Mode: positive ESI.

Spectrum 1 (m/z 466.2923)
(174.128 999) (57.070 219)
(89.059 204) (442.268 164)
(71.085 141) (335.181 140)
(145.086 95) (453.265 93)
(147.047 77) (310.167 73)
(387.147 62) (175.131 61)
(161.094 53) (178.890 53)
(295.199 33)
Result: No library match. Formula: undetermined. Small ions: 174.128 C12H16N+, 71.085 C5H11+, 57.070 C4H9+. Observed at 0.9 min.

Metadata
Mass spectrometer: 6545 Q-TOF LC/MS
Study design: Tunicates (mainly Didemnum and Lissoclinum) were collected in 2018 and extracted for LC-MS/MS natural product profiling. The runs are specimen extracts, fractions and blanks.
Run type: blank
Method: Agilent 6545 Q-TOF LC/MS
Project: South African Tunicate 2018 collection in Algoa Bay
